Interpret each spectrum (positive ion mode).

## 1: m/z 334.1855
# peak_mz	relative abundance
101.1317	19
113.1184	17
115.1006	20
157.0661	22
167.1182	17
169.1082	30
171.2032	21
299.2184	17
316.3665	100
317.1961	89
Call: Low-mass fragments fit 169.1082 C7H13N4O+, 167.1182 C9H15N2O+. Elutes at 6.5 min.

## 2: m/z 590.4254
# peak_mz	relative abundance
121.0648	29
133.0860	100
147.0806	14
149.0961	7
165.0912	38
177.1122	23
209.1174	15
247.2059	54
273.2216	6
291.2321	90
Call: Tentatively CCCCCCCCCc1ccc(OCCOCCOCCOCCOCCOCCOCCOCCO)cc1 or a related isomer (C31H56O9, [M+NH4]+). Elutes at 6.7 min.
Structure candidates for C31H56O9 [M+NH4]+, most likely first: CCCCCCCCCc1ccc(OCCOCCOCCOCCOCCOCCOCCOCCO)cc1 (32%); CCCCCCC(C)(C)c1ccc(OCCOCCOCCOCCOCCOCCOCCOCCO)cc1 (6%); CCC(C)CCC(CC)c1ccc(OCCOCCOCCOCCOCCOCCOCCOCCO)cc1 (4%); CCCCC(CCCC)c1ccc(OCCOCCOCCOCCOCCOCCOCCOCCO)cc1 (4%); CCCCCC(C)(CC)c1ccc(OCCOCCOCCOCCOCCOCCOCCOCCO)cc1 (3%); other (51%)

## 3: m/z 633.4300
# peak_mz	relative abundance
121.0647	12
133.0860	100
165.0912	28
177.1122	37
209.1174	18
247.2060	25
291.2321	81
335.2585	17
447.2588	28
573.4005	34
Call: Tentative composition C32H61N2O10+. Elutes at 6.5 min.
Structure candidates for C32H57NO10 [M+NH4]+, most likely first: CCCCCCCCCc1ccc(OCCOCCOCCOCCOCCOCCOCCOCCOC(N)=O)cc1 (in silico) (18%); other (82%)

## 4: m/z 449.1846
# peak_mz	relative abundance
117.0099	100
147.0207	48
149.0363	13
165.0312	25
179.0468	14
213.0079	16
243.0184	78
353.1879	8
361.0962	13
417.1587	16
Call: Peaks explained: 243.0184 C6H13O6P2+, 213.0079 C5H11O5P2+, 165.0312 C5H10O4P+, 147.0207 C5H8O3P+. Tentative composition C20H35O7P2+. Elutes at 6.5 min.

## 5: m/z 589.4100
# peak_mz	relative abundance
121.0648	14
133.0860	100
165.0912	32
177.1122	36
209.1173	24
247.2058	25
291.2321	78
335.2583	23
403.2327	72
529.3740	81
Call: Low-mass fragments fit 133.0860 C6H13O3+, 121.0648 C8H9O+. Possible markers: 133.0860 (polyethylene glycol unit). Elutes at 6.6 min.

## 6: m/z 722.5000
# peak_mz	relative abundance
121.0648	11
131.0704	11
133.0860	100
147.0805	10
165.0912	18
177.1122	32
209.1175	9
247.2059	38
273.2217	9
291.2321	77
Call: Tentatively CCCCCCCCCc1ccc(OCCOCCOCCOCCOCCOCCOCCOCCOCCOCCOCCO)cc1 or a related isomer (C37H68O12, [M+NH4]+). Class: Phenol ethers. Elutes at 6.5 min.
Structure candidates for C37H68O12 [M+NH4]+, most likely first: CCCCCCCCCc1ccc(OCCOCCOCCOCCOCCOCCOCCOCCOCCOCCOCCO)cc1 (39%); CCCCCCC(C)(C)c1ccc(OCCOCCOCCOCCOCCOCCOCCOCCOCCOCCOCCO)cc1 (5%); CCC(C)CCC(CC)c1ccc(OCCOCCOCCOCCOCCOCCOCCOCCOCCOCCOCCO)cc1 (5%); CCCCCC(C)(CC)c1ccc(OCCOCCOCCOCCOCCOCCOCCOCCOCCOCCOCCO)cc1 (4%); other (47%)

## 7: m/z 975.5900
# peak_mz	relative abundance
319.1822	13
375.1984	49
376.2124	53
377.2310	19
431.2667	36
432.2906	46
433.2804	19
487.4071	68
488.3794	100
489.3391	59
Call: Tentative composition C58H87O8P2+. What was isolated is the M+2 isotope of that ion. Elutes at 6.1 min.

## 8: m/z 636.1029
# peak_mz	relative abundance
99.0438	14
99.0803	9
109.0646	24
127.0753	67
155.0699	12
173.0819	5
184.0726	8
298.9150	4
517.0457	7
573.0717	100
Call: Low-mass fragments fit 127.0753 C7H11O2+, 109.0646 C7H9O+, 99.0438 C5H7O2+. Elutes at 7.0 min.

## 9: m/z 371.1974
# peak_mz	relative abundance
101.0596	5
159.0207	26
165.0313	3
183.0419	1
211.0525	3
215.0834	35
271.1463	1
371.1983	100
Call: Likely metal adduct ion. Elutes at 6.6 min.

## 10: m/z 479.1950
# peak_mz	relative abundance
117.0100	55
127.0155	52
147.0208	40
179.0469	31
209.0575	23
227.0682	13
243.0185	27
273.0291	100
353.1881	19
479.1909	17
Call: Main product ions: 273.0291 C7H15O7P2+, 147.0208 C5H8O3P+, 127.0155 C2H8O4P+. Ion C21H37O8P2+, likely [M+H]+ of C21H36O8P2; structure open. Elutes at 6.7 min.
Structure candidates for C21H36O8P2 [M+H]+, most likely first: COP(=O)(OC)OCC1(CO)COP(Oc2ccc(C(C)(C)C)cc2C(C)(C)C)OC1 (in silico) (13%); other (87%)

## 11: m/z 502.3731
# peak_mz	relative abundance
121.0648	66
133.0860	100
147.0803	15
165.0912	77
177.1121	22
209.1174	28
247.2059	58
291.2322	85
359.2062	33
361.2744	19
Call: Tentatively CCCCCCCCCc1ccc(OCCOCCOCCOCCOCCOCCO)cc1 or a related isomer (C27H48O7, [M+NH4]+). Class: Benzene and substituted derivatives. Elutes at 6.9 min.
Structure candidates for C27H48O7 [M+NH4]+, most likely first: CCCCCCCCCc1ccc(OCCOCCOCCOCCOCCOCCO)cc1 (37%); CCCCCCC(C)(C)c1ccc(OCCOCCOCCOCCOCCOCCO)cc1 (29%); CCC(C)CCC(CC)c1ccc(OCCOCCOCCOCCOCCOCCO)cc1 (4%); other (30%)

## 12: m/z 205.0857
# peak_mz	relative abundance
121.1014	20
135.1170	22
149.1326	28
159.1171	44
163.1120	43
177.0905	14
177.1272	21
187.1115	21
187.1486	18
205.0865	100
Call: Tentative composition C12H13O3+. This scan alone may not settle the call. Elutes at 6.8 min.

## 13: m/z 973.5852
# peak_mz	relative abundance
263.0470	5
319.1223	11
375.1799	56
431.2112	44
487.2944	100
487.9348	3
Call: Tentative composition C58H87O8P2+. This scan alone may not settle the call. Elutes at 6.1 min.

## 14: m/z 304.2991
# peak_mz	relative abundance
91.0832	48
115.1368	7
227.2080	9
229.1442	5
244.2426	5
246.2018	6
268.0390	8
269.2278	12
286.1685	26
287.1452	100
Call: Tentative composition C21H38N+. This scan alone may not settle the call. Elutes at 6.4 min.

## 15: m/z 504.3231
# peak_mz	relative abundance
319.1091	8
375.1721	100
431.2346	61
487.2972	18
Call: Tentative composition C29H47NO4P+. Elutes at 5.6 min.
Structure candidates for C29H43O4P [M+NH4]+, most likely first: CC(C)(C)c1cc2c(c(C(C)(C)C)c1)OP(=O)(O)Oc1c(cc(C(C)(C)C)cc1C(C)(C)C)C2 (47%); other (53%)

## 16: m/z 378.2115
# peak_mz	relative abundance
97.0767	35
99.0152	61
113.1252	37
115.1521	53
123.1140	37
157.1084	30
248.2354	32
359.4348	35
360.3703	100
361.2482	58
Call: Tentative composition C17H32NO8+. This scan alone may not settle the call. Much of the strong signal is not assigned to this ion. Elutes at 7.0 min.

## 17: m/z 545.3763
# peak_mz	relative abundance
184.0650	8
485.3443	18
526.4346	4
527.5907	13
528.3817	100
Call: Tentative composition C28H53N2O8+. This scan alone may not settle the call. Elutes at 6.7 min.

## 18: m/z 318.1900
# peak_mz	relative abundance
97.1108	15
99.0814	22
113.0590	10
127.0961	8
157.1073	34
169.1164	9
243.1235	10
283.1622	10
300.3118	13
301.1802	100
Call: The ion is C15H28NO6+. This scan alone may not settle the call. Much of the strong signal is not assigned to this ion. Elutes at 7.0 min.

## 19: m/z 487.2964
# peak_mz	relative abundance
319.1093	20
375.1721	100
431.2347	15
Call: [M+H]+ of C29H43O4P; best candidate, uncertain: CC(C)(C)c1cc2c(c(C(C)(C)C)c1)OP(=O)(O)Oc1c(cc(C(C)(C)C)cc1C(C)(C)C)C2. Class: Organic phosphoric acids and derivatives. Elutes at 5.9 min.
Structure candidates for C29H43O4P [M+H]+, most likely first: CC(C)(C)c1cc2c(c(C(C)(C)C)c1)OP(=O)(O)Oc1c(cc(C(C)(C)C)cc1C(C)(C)C)C2 (54%); CC(C)(C)c1ccc2c(C(C)(C)C)c1Cc1c(C(C)(C)C)ccc(c1C(C)(C)C)OP(=O)(O)O2 (4%); COP1(=O)Oc2c(cc(C(C)(C)C)cc2C(C)(C)C)-c2cc(C(C)(C)C)cc(C(C)(C)C)c2O1 (4%); CC(C)(C)c1cc2c(c(C(C)(C)C)c1)Cc1c(cc(C(C)(C)C)cc1C(C)(C)C)OP(=O)(O)O2 (4%); other (34%)

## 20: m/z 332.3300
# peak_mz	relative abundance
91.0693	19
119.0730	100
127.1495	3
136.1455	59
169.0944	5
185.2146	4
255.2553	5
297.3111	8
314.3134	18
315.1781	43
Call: Tentative composition C23H42N+. Elutes at 7.1 min.

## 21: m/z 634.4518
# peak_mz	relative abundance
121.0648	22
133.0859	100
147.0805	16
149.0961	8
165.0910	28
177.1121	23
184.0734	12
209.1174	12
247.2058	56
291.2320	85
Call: Fragments: 291.2320 C19H31O2+, 247.2058 C17H27O+, 177.1121 C8H17O4+, 165.0910 C10H13O2+, 133.0859 C6H13O3+, 121.0648 C8H9O+. [M+NH4]+ of C33H60O10; best candidate, uncertain: Nonoxynol-9, CCCCCCCCCc1ccc(OCCOCCOCCOCCOCCOCCOCCOCCOCCO)cc1. Class: Phenol ethers. Elutes at 6.7 min.
Structure candidates for C33H60O10 [M+NH4]+, most likely first: Nonoxynol-9, CCCCCCCCCc1ccc(OCCOCCOCCOCCOCCOCCOCCOCCOCCO)cc1 (52%); CCC(C)CCC(CC)c1ccc(OCCOCCOCCOCCOCCOCCOCCOCCOCCO)cc1 (7%); CCC(C)CC(C)(CC)c1ccc(OCCOCCOCCOCCOCCOCCOCCOCCOCCO)cc1 (6%); CCCCCCC(C)(C)c1ccc(OCCOCCOCCOCCOCCOCCOCCOCCOCCO)cc1 (5%); other (30%)

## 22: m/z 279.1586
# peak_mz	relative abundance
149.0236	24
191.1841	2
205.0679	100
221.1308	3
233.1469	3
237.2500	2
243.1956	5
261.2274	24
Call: The ion is C16H23O4+. This scan alone may not settle the call. Much of the strong signal is not assigned to this ion. Elutes at 6.9 min.

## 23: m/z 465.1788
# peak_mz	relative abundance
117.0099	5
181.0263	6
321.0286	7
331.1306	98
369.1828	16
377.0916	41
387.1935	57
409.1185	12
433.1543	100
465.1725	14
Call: Tentative formulas, best first: C20H35O8P2+ (96% of fragment height). The first would be C20H34O8P2 as [M+H]+. Mass differences fit CH4O to 433.1543, C4H8 to 409.1185. Elutes at 6.6 min.

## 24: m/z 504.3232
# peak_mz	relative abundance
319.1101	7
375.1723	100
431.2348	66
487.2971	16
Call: Tentative composition C29H47NO4P+. Elutes at 6.3 min.
Structure candidates for C29H43O4P [M+NH4]+, most likely first: CC(C)(C)c1cc2c(c(C(C)(C)C)c1)OP(=O)(O)Oc1c(cc(C(C)(C)C)cc1C(C)(C)C)C2 (47%); other (53%)

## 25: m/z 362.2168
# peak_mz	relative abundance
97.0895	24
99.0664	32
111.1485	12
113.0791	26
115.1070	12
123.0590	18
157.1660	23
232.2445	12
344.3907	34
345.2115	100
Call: The ion is C17H32NO7+. This scan alone may not settle the call. Elutes at 5.7 min.

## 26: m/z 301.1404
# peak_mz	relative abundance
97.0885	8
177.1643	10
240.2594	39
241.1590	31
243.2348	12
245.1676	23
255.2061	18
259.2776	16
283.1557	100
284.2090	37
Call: Tentative composition C16H22NaO4+. Much of the strong signal is not assigned to this ion. Elutes at 6.6 min.

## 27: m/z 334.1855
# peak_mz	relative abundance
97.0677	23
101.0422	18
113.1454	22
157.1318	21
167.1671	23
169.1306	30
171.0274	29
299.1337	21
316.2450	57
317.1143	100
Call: Unassigned. Elutes at 5.8 min.

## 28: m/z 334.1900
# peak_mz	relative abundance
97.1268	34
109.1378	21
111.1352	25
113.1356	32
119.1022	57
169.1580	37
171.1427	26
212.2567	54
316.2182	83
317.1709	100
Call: Unknown. Elutes at 7.0 min.

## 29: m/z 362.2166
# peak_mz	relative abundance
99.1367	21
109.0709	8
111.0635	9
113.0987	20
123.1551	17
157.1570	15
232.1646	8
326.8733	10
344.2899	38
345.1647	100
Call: The ion is C17H32NO7+. This scan alone may not settle the call. Much of the strong signal is not assigned to this ion. Elutes at 7.0 min.

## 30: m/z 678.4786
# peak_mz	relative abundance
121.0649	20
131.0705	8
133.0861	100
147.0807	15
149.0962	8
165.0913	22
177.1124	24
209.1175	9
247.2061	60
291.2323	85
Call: Tentatively CCCCCCCCCc1ccc(OCCOCCOCCOCCOCCOCCOCCOCCOCCOCCO)cc1 or a related isomer (C35H64O11, [M+NH4]+). Class: Phenol ethers. Elutes at 6.5 min.
Structure candidates for C35H64O11 [M+NH4]+, most likely first: CCCCCCCCCc1ccc(OCCOCCOCCOCCOCCOCCOCCOCCOCCOCCO)cc1 (34%); CC(C)CC(C)CC(C)c1ccc(OCCOCCOCCOCCOCCOCCOCCOCCOCCOCCO)cc1 (6%); CCC(C)CCC(CC)c1ccc(OCCOCCOCCOCCOCCOCCOCCOCCOCCOCCO)cc1 (6%); CCCCCCC(C)(C)c1ccc(OCCOCCOCCOCCOCCOCCOCCOCCOCCOCCO)cc1 (4%); CC(C)CCCCCCc1ccc(OCCOCCOCCOCCOCCOCCOCCOCCOCCOCCO)cc1 (3%); other (47%)

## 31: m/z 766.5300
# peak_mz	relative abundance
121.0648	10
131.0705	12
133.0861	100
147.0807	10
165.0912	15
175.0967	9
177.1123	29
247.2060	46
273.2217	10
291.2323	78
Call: Fragment formulas: 291.2323 C19H31O2+, 247.2060 C17H27O+, 133.0861 C6H13O3+. Tentatively CCCCCCCCCc1ccc(OCCOCCOCCOCCOCCOCCOCCOCCOCCOCCOCCOCCO)cc1 or a related isomer (C39H72O13, [M+NH4]+). Class: Phenol ethers. Elutes at 6.3 min.
Structure candidates for C39H72O13 [M+NH4]+, most likely first: CCCCCCCCCc1ccc(OCCOCCOCCOCCOCCOCCOCCOCCOCCOCCOCCOCCO)cc1 (36%); CCC(C)CCC(CC)c1ccc(OCCOCCOCCOCCOCCOCCOCCOCCOCCOCCOCCOCCO)cc1 (4%); CCCCCCC(C)(C)c1ccc(OCCOCCOCCOCCOCCOCCOCCOCCOCCOCCOCCOCCO)cc1 (3%); other (57%)

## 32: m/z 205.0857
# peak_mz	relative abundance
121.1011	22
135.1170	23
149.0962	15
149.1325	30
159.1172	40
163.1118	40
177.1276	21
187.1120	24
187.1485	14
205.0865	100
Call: The ion is C12H13O3+. This scan alone may not settle the call. Elutes at 6.5 min.

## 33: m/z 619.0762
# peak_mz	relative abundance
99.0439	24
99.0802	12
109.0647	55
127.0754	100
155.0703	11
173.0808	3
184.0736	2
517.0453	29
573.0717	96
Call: Tentative formulas, best first: C23H23O20+ (100% of fragment height). The first would be C23H22O20 as [M+H]+. Mass differences fit CH2O2 to 573.0717. Low-mass fragments fit 127.0754 C7H11O2+, 109.0647 C7H9O+, 99.0439 C5H7O2+. Elutes at 6.9 min.

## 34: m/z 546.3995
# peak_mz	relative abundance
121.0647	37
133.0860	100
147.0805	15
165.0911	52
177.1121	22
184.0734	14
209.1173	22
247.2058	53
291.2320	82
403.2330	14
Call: Tentatively CCCCCCCCCc1ccc(OCCOCCOCCOCCOCCOCCOCCO)cc1 or a related isomer (C29H52O8, [M+NH4]+). Elutes at 6.8 min.
Structure candidates for C29H52O8 [M+NH4]+, most likely first: CCCCCCCCCc1ccc(OCCOCCOCCOCCOCCOCCOCCO)cc1 (21%); CCCCCCC(C)(C)c1ccc(OCCOCCOCCOCCOCCOCCOCCO)cc1 (17%); other (62%)

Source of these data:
Organism: Homo sapiens
Acquired on: LTQ Orbitrap Velos
Material: hepatocarcinoma cell line cells
Extract: chloroform/methanol lipid phase (MPLEx)
Treatment: Ebola virus infection
Time: 0 h
Method: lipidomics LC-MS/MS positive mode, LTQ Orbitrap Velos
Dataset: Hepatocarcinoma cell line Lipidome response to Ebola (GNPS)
Keywords: omics, lipidomics, Ebola
Accession: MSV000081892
